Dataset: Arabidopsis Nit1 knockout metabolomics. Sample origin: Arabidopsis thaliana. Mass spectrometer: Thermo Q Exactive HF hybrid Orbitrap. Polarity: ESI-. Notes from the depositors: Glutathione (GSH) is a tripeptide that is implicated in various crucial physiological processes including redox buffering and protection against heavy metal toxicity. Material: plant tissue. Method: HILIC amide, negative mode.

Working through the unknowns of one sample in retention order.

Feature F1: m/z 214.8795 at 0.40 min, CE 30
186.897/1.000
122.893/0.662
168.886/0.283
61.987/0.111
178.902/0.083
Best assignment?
Reads as inorganic or metal-containing ion. Confidence 0.80.

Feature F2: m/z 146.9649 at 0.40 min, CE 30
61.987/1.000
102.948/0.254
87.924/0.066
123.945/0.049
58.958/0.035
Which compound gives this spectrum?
Reads as inorganic or metal-containing ion. This scan alone may not settle the call. Confidence 0.76.

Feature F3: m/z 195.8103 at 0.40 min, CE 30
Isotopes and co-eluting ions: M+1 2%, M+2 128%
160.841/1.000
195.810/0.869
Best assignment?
Reads as inorganic or metal-containing ion. This scan alone may not settle the call. Confidence 0.78.

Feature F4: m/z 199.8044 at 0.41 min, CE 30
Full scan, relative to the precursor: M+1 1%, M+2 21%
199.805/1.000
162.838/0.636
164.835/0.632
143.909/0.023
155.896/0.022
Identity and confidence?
Reads as inorganic or metal-containing ion. Confidence 0.80.

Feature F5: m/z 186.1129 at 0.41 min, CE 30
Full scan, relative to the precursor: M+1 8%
186.113/1.000 precursor
125.096/0.745 C8H13O- (loss of CH3NO2)
139.872/0.165
157.882/0.111
57.974/0.060
142.123/0.055 C8H16NO- (loss of CO2)
61.987/0.054
128.034/0.025
Best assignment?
Tentatively 9-amino-9-oxononanoic acid, NC(=O)CCCCCCCC(=O)O (C9H17NO3, [M-H]-). Confidence 0.59.
Candidates for C9H17NO3 [M-H]-, with the chance of each: 9-amino-9-oxononanoic acid, NC(=O)CCCCCCCC(=O)O (59%); 3-(2-amino-2-oxoethyl)-5-methylhexanoic acid, CC(C)CC(CC(N)=O)CC(=O)O (4%); none of these (37%)

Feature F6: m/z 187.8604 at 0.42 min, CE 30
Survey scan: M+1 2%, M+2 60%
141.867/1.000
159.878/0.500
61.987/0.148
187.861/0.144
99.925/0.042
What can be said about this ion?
Reads as inorganic or metal-containing ion. Confidence 0.80.

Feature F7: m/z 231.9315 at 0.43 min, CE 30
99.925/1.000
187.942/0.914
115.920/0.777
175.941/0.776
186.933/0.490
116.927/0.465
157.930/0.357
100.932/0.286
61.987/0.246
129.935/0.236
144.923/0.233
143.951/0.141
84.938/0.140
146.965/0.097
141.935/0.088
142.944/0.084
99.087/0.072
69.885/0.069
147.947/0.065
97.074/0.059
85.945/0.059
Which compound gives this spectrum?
Reads as inorganic or metal-containing ion. Confidence 0.80.

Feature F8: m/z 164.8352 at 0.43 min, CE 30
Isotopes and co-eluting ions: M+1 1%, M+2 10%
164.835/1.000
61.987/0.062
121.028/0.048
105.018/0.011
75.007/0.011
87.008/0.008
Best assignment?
Unknown.

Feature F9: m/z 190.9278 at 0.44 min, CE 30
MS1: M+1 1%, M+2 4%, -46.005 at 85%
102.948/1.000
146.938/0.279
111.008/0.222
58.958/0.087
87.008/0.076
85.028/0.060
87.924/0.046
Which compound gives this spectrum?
Reads as inorganic or metal-containing ion. Confidence 0.80.

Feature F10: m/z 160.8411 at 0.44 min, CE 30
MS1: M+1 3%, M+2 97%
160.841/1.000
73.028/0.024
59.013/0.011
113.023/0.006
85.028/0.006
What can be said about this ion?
Reads as inorganic or metal-containing ion. This scan alone may not settle the call. Confidence 0.74.

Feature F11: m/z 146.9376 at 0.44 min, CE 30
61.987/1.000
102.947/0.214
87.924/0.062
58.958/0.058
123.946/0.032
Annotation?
Reads as inorganic or metal-containing ion. This scan alone may not settle the call. Confidence 0.78. The spectrum may be mixed.

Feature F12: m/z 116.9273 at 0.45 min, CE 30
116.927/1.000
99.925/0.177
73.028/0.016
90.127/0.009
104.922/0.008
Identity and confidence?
Reads as inorganic or metal-containing ion. Confidence 0.65.

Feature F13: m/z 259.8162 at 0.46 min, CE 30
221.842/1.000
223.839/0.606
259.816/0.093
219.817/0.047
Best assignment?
Reads as inorganic or metal-containing ion. This scan alone may not settle the call. Confidence 0.78.

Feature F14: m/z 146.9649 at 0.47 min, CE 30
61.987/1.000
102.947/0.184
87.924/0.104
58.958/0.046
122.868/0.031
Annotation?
Reads as inorganic or metal-containing ion. This scan alone may not settle the call. Confidence 0.75.

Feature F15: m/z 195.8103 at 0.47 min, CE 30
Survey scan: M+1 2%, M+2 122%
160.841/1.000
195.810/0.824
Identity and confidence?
Reads as inorganic or metal-containing ion. Confidence 0.80.

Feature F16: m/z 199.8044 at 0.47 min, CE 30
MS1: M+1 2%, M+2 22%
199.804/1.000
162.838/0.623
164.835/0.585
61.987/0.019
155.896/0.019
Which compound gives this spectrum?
Reads as inorganic or metal-containing ion. This scan alone may not settle the call. Confidence 0.78.
